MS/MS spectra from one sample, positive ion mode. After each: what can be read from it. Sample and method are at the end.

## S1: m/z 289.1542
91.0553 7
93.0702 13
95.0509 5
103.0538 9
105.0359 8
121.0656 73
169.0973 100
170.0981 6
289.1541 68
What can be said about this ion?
Tentative formulas, best first: C16H21N2O3+, score 0.67. Top candidate: [M+H]+ of C16H20N2O3. Assuming C16H21N2O3+: main product ions: 169.0973 C8H13N2O2+, 121.0656 C8H9O+, 103.0538 C8H7+, 93.0702 C7H9+, 91.0553 C7H7+. Retention time: 2.3 min.

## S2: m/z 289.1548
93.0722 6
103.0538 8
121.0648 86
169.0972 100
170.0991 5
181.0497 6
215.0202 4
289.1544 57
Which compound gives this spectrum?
Tentative formulas, best first: C16H21N2O3+, score 0.81. Top candidate: [M+H]+ of C16H20N2O3. Assuming C16H21N2O3+: assigned ions: 169.0972 C8H13N2O2+, 121.0648 C8H9O+, 103.0538 C8H7+. Retention time: 2.3 min.

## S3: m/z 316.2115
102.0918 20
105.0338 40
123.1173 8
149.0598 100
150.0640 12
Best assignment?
C16H30NO5+; most likely C16H29NO5 as [M+H]+. No structure assigned. A better scan would help confirm this. Confidence 0.82. Retention time: 2.4 min.
Peak formulas, by exact mass: m/z 102.0918 C5H12NO+; m/z 105.0338 C7H5O+; m/z 123.1173 C9H15+; m/z 149.0598 C9H9O2+
Structure candidates for C16H29NO5 [M+H]+, most likely first: COC(=O)CCC(=O)OCCN1C(C)(C)CC(O)CC1(C)C 0.09; CC1(C)CC(OC(=O)CCCC(=O)O)CC(C)(C)N1CCO (in silico) 0.03; other 0.88

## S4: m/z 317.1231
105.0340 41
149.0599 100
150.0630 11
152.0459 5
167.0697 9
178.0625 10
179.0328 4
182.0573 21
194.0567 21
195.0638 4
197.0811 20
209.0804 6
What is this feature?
C14H21O8+; most likely C14H20O8 as [M+H]+. No structure assigned. A better scan would help confirm this. Confidence 0.78. Retention time: 2.5 min.
Peak formulas, by exact mass: m/z 105.0340 C7H5O+; m/z 149.0599 C9H9O2+; m/z 167.0697 C9H11O3+; m/z 182.0573 C9H10O4+•; m/z 194.0567 C10H10O4+•; m/z 197.0811 C10H13O4+; m/z 209.0804 C11H13O4+

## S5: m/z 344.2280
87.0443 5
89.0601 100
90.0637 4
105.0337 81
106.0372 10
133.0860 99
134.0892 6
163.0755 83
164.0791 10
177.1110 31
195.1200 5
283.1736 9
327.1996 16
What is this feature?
Likely heptaethylene glycol, OCCOCCOCCOCCOCCOCCOCCO (C14H30O8, [M+NH4]+). Likely class: Organooxygen compounds. Confidence 0.88. Retention time: 2.6 min.
Peak formulas, by exact mass: m/z 87.0443 C4H7O2+; m/z 89.0601 C4H9O2+ from *CCOCCO; m/z 105.0337 C7H5O+; m/z 133.0860 C6H13O3+ from *CCOCCOCCO; m/z 163.0755 C10H11O2+
Structure candidates for C14H30O8 [M+NH4]+, most likely first: heptaethylene glycol, OCCOCCOCCOCCOCCOCCOCCO 0.88; other 0.12

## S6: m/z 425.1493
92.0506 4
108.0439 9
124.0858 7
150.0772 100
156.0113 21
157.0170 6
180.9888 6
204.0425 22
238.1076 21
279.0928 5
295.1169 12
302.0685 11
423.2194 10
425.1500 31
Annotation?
Best ion formula, uncertain: C18H25N4O6S+. A better scan would help confirm this. Confidence 0.75. Retention time: 2.7 min.
Peak formulas, by exact mass: m/z 108.0439 C6H6NO+; m/z 150.0772 C5H12NO4+; m/z 156.0113 C6H6NO2S+; m/z 238.1076 C12H16NO4+; m/z 295.1169 C15H19O6+; m/z 302.0685 C12H16NO6S+; m/z 425.1500 C18H25N4O6S+ precursor

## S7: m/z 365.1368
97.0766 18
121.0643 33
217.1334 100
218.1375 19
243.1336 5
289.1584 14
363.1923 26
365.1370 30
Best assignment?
Best ion formula, uncertain: C20H22NaO5+. This ion alone may not settle the call. Some main peaks are unassigned, so the spectrum may be mixed. Retention time: 2.7 min.

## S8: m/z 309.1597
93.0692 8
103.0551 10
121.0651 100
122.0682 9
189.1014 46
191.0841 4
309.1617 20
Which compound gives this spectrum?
C19H21N2O2+; most likely C19H20N2O2 as [M+H]+. No structure assigned. Confidence 0.83. Retention time: 2.8 min.
Peak formulas, by exact mass: m/z 93.0692 C7H9+; m/z 103.0551 C8H7+; m/z 121.0651 C8H9O+; m/z 189.1014 C11H13N2O+; m/z 309.1617 C19H21N2O2+ precursor

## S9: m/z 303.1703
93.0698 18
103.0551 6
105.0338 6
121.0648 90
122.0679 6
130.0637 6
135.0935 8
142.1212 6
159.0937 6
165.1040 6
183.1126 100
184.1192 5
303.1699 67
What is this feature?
C17H23N2O3+; most likely C17H22N2O3 as [M+H]+. No structure assigned. Confidence 0.74. Retention time: 2.8 min.
Peak formulas, by exact mass: m/z 93.0698 C7H9+; m/z 103.0551 C8H7+; m/z 105.0338 C7H5O+; m/z 121.0648 C8H9O+; m/z 183.1126 C9H15N2O2+; m/z 303.1699 C17H23N2O3+ precursor

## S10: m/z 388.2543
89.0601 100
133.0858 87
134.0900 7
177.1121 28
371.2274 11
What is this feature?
Likely Octaethylene glycol, OCCOCCOCCOCCOCCOCCOCCOCCO (C16H34O9, [M+NH4]+). Likely class: Organooxygen compounds. Confidence 0.90. Retention time: 2.8 min.
Peak formulas, by exact mass: m/z 89.0601 C4H9O2+ from *CCOCCO; m/z 133.0858 C6H13O3+ from *CCOCCOCCO; m/z 177.1121 C8H17O4+ from *CCOCCOCCOCCO; m/z 371.2274 C16H35O9+
Structure candidates for C16H34O9 [M+NH4]+, most likely first: Octaethylene glycol, OCCOCCOCCOCCOCCOCCOCCOCCO 0.90; other 0.10

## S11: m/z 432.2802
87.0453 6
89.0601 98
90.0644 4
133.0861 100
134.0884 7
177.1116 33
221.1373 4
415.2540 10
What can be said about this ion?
Likely Nonaethylene glycol, OCCOCCOCCOCCOCCOCCOCCOCCOCCO (C18H38O10, [M+NH4]+). Likely class: Organooxygen compounds. Confidence 0.87. Retention time: 3.0 min.
Peak formulas, by exact mass: m/z 89.0601 C4H9O2+ from *CCOCCO; m/z 133.0861 C6H13O3+ from *CCOCCOCCO; m/z 177.1116 C8H17O4+ from *CCOCCOCCOCCO; m/z 221.1373 C10H21O5+ from *CCOCCOCCOCCOCCO; m/z 415.2540 C18H39O10+
Structure candidates for C18H38O10 [M+NH4]+, most likely first: Nonaethylene glycol, OCCOCCOCCOCCOCCOCCOCCOCCOCCO 0.87; other 0.13

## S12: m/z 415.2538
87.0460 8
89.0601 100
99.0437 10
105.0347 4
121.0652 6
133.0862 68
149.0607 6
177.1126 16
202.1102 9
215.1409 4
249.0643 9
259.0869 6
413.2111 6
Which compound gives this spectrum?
Likely Nonaethylene glycol, OCCOCCOCCOCCOCCOCCOCCOCCOCCO (C18H38O10, [M+H]+). A better scan would help confirm this. Confidence 0.76. Retention time: 3.0 min.
Peak formulas, by exact mass: m/z 89.0601 C4H9O2+ from *CCOCCO; m/z 99.0437 C5H7O2+; m/z 121.0652 C8H9O+; m/z 133.0862 C6H13O3+ from *CCOCCOCCO; m/z 149.0607 C9H9O2+; m/z 177.1126 C8H17O4+ from *CCOCCOCCOCCO
Structure candidates for C18H38O10 [M+H]+, most likely first: Nonaethylene glycol, OCCOCCOCCOCCOCCOCCOCCOCCOCCO 0.76; other 0.24

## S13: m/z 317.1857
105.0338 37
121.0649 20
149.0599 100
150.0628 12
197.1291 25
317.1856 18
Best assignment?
Tentative formulas, best first: C18H25N2O3+, score 0.75. Top candidate: [M+H]+ of C18H24N2O3. Assuming C18H25N2O3+: fragment formulas: 197.1291 C10H17N2O2+, 149.0599 C9H9O2+, 121.0649 C8H9O+, 105.0338 C7H5O+. Retention time: 3.2 min.

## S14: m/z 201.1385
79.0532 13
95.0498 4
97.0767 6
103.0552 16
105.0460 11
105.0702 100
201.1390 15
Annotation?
Best ion formula, uncertain: C13H17N2+. This spectrum alone may not be enough to confirm it. Confidence 0.76. Retention time: 3.2 min.
Peak formulas, by exact mass: m/z 97.0767 C5H9N2+; m/z 103.0552 C8H7+; m/z 105.0702 C8H9+; m/z 201.1390 C13H17N2+ precursor

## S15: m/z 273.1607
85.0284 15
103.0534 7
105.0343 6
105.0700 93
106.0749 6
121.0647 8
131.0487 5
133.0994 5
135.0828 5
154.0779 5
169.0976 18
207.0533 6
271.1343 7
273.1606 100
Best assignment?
Best ion formula, uncertain: C16H21N2O2+. Confidence 0.62. Retention time: 3.3 min.
Peak formulas, by exact mass: m/z 85.0284 C4H5O2+; m/z 103.0534 C8H7+; m/z 105.0343 C7H5O+; m/z 105.0700 C8H9+; m/z 121.0647 C8H9O+; m/z 131.0487 C9H7O+; m/z 169.0976 C8H13N2O2+; m/z 273.1606 C16H21N2O2+ precursor

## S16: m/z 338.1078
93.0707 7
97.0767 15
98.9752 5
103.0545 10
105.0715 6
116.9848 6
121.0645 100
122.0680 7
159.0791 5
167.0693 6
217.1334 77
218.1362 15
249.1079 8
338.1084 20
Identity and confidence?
Best ion formula, uncertain: C18H18NaO5+. What was isolated is the M+1 isotope of that ion. Retention time: 3.3 min.

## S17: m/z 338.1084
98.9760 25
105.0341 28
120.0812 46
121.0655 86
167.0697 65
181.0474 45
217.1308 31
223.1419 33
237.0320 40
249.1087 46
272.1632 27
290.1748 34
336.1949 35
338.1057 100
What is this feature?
Low-mass fragments fit 121.0655 C8H9O+, 120.0812 C8H10N+. Commonly read as 120.0812 (phenylalanine immonium), though other structures fit. Retention time: 3.3 min.

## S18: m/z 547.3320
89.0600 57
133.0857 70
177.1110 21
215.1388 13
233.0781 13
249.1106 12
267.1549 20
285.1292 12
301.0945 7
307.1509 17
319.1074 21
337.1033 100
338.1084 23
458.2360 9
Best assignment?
Composition C24H51O13+; not identified further. Retention time: 3.3 min.

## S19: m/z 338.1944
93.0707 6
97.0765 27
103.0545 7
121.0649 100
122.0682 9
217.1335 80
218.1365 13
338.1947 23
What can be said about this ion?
Best ion formula, uncertain: C16H29NNaO5+. This ion alone may not settle the call. Retention time: 3.4 min.

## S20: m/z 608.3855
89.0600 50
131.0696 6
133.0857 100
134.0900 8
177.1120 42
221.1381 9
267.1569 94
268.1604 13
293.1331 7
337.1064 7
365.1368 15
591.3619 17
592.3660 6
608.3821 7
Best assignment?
Likely HO-PEG13-OH, OCCOCCOCCOCCOCCOCCOCCOCCOCCOCCOCCOCCOCCO (C26H54O14, [M+NH4]+). Likely class: Organooxygen compounds. Confidence 0.72. Retention time: 3.4 min.
Peak formulas, by exact mass: m/z 89.0600 C4H9O2+ from *CCOCCO; m/z 131.0696 C6H11O3+; m/z 133.0857 C6H13O3+ from *CCOCCOCCO; m/z 177.1120 C8H17O4+ from *CCOCCOCCOCCO; m/z 221.1381 C10H21O5+ from *CCOCCOCCOCCOCCO; m/z 591.3619 C26H55O14+; m/z 608.3821 C26H58NO14+ precursor
Structure candidates for C26H54O14 [M+NH4]+, most likely first: HO-PEG13-OH, OCCOCCOCCOCCOCCOCCOCCOCCOCCOCCOCCOCCOCCO 0.72; other 0.28

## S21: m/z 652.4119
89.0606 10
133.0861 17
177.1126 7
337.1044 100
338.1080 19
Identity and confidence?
Best ion formula, uncertain: C28H62NO15+. Retention time: 3.5 min.

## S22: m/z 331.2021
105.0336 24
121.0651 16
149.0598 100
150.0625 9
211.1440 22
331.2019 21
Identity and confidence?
C19H27N2O3+; most likely C19H26N2O3 as [M+H]+. No structure assigned. Confidence 0.79. Retention time: 3.5 min.
Peak formulas, by exact mass: m/z 105.0336 C7H5O+; m/z 121.0651 C8H9O+; m/z 149.0598 C9H9O2+; m/z 211.1440 C11H19N2O2+; m/z 331.2019 C19H27N2O3+ precursor

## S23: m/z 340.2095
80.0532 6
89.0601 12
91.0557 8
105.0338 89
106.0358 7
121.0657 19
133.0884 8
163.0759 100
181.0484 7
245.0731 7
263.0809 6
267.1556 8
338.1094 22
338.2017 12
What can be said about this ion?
Low-mass fragments fit 121.0657 C8H9O+, 89.0601 C4H9O2+. Retention time: 3.6 min.

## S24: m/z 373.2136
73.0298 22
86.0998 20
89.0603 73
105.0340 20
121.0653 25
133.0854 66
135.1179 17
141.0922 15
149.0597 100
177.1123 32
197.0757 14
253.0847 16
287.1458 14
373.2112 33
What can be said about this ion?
Low-mass fragments fit 135.1179 C10H15+, 121.0653 C8H9O+, 89.0603 C4H9O2+. Commonly read as 89.0603 (polyethylene glycol unit), though other structures fit. Retention time: 3.6 min.

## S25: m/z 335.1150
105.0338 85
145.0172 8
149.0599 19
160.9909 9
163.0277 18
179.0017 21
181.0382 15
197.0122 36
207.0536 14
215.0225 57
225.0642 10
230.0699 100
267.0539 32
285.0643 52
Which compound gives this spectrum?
Reads as metal adduct ion. Confidence 0.52. Retention time: 3.7 min.

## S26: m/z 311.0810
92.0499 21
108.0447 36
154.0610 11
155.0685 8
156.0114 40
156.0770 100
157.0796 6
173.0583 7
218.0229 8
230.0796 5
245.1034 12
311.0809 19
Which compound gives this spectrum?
Likely Sulfadimethoxine, COc1cc(NS(=O)(=O)c2ccc(N)cc2)nc(OC)n1 (C12H14N4O4S, [M+H]+). Likely class: Benzene and substituted derivatives. Confidence 0.79. Retention time: 3.9 min.
Peak formulas, by exact mass: m/z 92.0499 C6H6N+ from *c1ccc(N)cc1; m/z 108.0447 C6H6NO+; m/z 154.0610 C6H8N3O2+ from *Nc1cc(OC)nc(OC)n1; m/z 156.0114 C6H6NO2S+ from *S(=O)(=O)c1ccc(N)cc1; m/z 156.0770 C6H10N3O2+ from *Nc1cc(OC)nc(OC)n1; m/z 218.0229 C6H8N3O4S+ from *S(=O)(=O)Nc1cc(OC)nc(OC)n1; m/z 245.1034 C12H13N4O2+; m/z 311.0809 C12H15N4O4S+ precursor
Structure candidates for C12H14N4O4S [M+H]+, most likely first: Sulfadimethoxine, COc1cc(NS(=O)(=O)c2ccc(N)cc2)nc(OC)n1 0.79; sulphamoprine, COc1cc(OC)nc(NS(=O)(=O)c2ccc(N)cc2)n1 0.09; Sulfadoxine, COc1ncnc(NS(=O)(=O)c2ccc(N)cc2)c1OC 0.05; other 0.07

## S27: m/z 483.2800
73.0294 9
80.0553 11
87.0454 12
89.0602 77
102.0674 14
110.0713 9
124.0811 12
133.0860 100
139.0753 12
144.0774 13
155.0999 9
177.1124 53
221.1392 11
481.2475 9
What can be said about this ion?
Low-mass fragments fit 89.0602 C4H9O2+, 73.0294 C3H5O2+. Commonly read as 89.0602 (polyethylene glycol unit), though other structures fit. Retention time: 3.9 min.

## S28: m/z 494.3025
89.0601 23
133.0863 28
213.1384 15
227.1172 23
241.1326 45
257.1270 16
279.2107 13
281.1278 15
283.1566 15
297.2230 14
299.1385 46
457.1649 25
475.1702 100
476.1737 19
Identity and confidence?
Low-mass fragments fit 133.0863 C6H13O3+, 89.0601 C4H9O2+. Commonly read as 133.0863 (polyethylene glycol unit), 89.0601 (polyethylene glycol unit), though other structures fit. Retention time: 3.9 min.

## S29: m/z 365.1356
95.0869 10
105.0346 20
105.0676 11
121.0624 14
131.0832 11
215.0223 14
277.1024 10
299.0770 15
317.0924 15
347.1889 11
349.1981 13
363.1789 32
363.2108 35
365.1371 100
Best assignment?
Best ion formula, uncertain: C20H22NaO5+. Retention time: 4.0 min.

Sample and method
Species: Homo sapiens
Mass spectrometer: maXis
Preparation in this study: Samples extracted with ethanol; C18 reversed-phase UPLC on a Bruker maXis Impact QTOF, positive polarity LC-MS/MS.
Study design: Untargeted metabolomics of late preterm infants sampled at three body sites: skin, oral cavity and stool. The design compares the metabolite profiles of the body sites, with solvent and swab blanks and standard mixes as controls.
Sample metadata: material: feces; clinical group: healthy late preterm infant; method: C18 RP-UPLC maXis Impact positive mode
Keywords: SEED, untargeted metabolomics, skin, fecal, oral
